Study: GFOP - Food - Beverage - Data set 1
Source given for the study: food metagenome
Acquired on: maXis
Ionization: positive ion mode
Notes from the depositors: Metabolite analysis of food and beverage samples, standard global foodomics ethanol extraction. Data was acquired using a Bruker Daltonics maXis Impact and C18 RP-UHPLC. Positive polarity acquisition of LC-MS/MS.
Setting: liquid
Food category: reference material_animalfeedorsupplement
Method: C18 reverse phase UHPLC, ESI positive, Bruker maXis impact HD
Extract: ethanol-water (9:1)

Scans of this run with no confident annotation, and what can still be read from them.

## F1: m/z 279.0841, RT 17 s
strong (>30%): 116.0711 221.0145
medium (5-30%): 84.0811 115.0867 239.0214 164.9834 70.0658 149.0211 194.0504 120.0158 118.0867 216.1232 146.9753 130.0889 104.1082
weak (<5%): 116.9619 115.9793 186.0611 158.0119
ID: Unassigned.

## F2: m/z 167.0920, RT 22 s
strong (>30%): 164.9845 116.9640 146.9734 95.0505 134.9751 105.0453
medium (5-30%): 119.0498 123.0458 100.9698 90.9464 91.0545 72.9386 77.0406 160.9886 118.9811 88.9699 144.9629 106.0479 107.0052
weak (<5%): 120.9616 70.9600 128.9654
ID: No annotation.

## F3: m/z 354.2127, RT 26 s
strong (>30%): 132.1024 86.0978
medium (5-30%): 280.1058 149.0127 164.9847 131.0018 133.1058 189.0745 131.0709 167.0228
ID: Tentative formulas, best first: C15H32NO8+, score 0.40.

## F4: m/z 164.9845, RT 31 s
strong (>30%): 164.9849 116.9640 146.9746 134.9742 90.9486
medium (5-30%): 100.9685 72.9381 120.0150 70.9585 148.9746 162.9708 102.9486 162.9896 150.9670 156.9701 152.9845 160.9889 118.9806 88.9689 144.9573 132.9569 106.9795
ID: Likely inorganic or metal-containing ion. Confidence 0.80.

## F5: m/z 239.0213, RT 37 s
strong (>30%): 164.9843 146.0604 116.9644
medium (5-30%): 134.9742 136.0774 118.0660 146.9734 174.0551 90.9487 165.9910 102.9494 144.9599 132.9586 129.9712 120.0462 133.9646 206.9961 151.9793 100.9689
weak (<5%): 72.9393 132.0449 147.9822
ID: Likely inorganic or metal-containing ion. Confidence 0.80.

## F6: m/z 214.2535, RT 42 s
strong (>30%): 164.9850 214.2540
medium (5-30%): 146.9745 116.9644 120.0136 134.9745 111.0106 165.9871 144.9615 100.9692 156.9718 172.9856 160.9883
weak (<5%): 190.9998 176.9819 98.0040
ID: Best ion formula, uncertain: C14H32N+. Much of the strong signal is not assigned to this ion.

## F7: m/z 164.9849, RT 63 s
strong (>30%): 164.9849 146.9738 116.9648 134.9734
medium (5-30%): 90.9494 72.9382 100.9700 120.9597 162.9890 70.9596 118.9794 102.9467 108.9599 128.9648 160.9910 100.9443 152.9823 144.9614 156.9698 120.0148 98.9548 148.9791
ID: Likely inorganic or metal-containing ion. Confidence 0.80.

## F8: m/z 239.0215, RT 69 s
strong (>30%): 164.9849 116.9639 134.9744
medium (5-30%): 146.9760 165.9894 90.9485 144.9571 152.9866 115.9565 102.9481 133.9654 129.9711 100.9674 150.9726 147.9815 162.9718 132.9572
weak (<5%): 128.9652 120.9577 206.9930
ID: Likely inorganic or metal-containing ion. Confidence 0.80.

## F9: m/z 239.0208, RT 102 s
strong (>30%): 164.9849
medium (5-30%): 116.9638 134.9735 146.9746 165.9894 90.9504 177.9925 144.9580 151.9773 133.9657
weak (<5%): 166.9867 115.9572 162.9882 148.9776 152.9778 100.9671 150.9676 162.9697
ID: Likely inorganic or metal-containing ion. Confidence 0.80.

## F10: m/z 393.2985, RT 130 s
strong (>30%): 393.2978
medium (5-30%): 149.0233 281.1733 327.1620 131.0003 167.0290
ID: Composition C22H42NaO4+; not identified further.

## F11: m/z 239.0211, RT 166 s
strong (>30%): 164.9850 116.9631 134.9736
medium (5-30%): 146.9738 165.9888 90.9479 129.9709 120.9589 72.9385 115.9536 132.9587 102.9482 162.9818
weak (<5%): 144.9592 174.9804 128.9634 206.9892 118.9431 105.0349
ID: Likely inorganic or metal-containing ion. Confidence 0.80.

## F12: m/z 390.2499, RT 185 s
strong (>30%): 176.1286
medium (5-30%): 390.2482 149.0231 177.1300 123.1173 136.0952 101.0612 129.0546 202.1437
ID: Unknown.

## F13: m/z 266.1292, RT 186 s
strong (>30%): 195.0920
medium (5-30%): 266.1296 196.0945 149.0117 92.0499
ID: Ion C16H16N3O+, likely [M+H]+ of C16H15N3O; structure open. Confidence 0.85.
Fragment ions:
  m/z 92.0499 C6H6N+ (C10H10N2O lost)
  m/z 195.0920 C13H11N2+ (C3H5NO lost)
  m/z 266.1296 C16H16N3O+ (precursor)

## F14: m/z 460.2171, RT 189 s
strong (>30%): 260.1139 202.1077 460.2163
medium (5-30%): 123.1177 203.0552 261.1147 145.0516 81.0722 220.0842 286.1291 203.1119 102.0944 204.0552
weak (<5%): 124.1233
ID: Best ion formula, uncertain: C21H34NO10+. Confidence 0.58.
Chance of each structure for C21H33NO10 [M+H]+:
  CC1(C)CC(OC(=O)CCC(=O)O)CC(C)(C)N1CCOC(=O)CCC(=O)OCC(=O)O (in silico) 0.11
  something else 0.89
Fragment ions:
  m/z 123.1177 C9H15+
  m/z 202.1077 C9H16NO4+
  m/z 203.0552 C8H11O6+
  m/z 220.0842 C8H14NO6+
  m/z 260.1139 C11H18NO6+
  m/z 286.1291 C13H20NO6+ (C8H14O4 lost)
  m/z 460.2163 C21H34NO10+ (precursor)

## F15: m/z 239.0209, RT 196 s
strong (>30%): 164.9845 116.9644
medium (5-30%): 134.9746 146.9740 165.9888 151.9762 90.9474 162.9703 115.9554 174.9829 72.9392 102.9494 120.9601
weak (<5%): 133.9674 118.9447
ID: Likely inorganic or metal-containing ion. Confidence 0.80.

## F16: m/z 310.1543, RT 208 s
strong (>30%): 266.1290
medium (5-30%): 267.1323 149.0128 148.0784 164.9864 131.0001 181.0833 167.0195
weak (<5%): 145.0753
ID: [M+H]+ of C18H19N3O2; best candidate, uncertain: Nerisopam, COc1cc2c(cc1OC)C(c1ccc(N)cc1)=NN=C(C)C2. Confidence 0.62.
Chance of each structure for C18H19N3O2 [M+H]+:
  Nerisopam, COc1cc2c(cc1OC)C(c1ccc(N)cc1)=NN=C(C)C2 0.62
  something else 0.38
Fragment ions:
  m/z 266.1290 C16H16N3O+ (C2H4O lost)

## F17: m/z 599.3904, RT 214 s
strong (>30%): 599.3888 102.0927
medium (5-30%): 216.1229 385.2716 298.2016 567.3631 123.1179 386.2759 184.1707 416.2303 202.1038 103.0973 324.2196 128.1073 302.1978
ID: Not annotated.

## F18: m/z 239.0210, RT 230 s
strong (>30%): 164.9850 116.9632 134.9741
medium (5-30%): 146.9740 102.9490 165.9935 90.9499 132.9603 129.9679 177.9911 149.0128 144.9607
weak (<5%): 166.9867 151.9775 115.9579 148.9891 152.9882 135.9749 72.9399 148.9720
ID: Likely inorganic or metal-containing ion. Confidence 0.80.

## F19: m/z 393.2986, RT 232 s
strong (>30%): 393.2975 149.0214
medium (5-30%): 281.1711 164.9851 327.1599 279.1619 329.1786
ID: [M+Na]+ of C22H42O4; best candidate, uncertain: Di(2-ethylhexyl) adipate, CCCCC(CC)COC(=O)CCCCC(=O)OCC(CC)CCCC.

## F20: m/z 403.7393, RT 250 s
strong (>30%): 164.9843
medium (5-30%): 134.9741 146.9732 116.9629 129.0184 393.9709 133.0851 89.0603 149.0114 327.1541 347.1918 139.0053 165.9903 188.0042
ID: Likely inorganic or metal-containing ion. Confidence 0.80.

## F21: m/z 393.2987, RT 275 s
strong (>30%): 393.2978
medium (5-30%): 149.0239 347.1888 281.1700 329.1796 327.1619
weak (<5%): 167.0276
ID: Best ion formula, uncertain: C22H42NaO4+.

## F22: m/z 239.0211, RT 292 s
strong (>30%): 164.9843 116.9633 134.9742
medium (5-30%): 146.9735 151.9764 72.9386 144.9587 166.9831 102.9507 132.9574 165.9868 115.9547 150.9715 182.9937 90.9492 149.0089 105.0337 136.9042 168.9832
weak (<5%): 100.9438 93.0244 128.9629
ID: Likely inorganic or metal-containing ion. Confidence 0.80.
